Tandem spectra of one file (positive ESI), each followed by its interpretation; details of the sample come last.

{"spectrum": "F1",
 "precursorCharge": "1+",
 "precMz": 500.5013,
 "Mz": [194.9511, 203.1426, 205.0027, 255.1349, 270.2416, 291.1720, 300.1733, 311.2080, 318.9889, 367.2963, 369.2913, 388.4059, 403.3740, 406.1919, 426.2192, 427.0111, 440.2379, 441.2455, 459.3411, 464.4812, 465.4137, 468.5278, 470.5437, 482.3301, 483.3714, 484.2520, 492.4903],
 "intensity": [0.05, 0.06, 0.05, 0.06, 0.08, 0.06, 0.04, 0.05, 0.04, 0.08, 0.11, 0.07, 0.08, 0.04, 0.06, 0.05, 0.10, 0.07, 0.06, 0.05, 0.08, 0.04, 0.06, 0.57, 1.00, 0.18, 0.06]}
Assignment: Best ion formula, uncertain: C31H66NO3+. A better scan would help confirm this. Much of the strong signal is not assigned to this ion. Eluted at 62.7 min.

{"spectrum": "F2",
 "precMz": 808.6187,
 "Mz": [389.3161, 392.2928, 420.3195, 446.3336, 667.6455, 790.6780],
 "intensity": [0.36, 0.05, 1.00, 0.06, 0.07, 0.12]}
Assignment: Best ion formula, uncertain: C47H87NO7P+. A better scan would help confirm this. Eluted at 62.7 min.

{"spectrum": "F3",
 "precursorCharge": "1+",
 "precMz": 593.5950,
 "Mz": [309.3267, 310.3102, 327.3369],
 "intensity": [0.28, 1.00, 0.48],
 "assignment": ["C20H41N2+", "C20H40NO+", "C20H43N2O+"]}
Assignment: [M+H]+ of C38H76N2O2; probably CCCCCCCCCCCCCCCCCC(=O)NCCNC(=O)CCCCCCCCCCCCCCCCC or a near isomer. Eluted at 62.7 min.
Structure candidates for C38H76N2O2 [M+H]+, most likely first: CCCCCCCCCCCCCCCCCC(=O)NCCNC(=O)CCCCCCCCCCCCCCCCC, p=75%; other, p=25%

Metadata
Organism or sample type: Homo sapiens
Acquired on: LTQ Orbitrap Velos
Time: 7 hours
Method: lipidomics, positive mode
Treatment: MERS-CoV delta35 mutant infection
Material: Calu-3 2B4 cells
Study: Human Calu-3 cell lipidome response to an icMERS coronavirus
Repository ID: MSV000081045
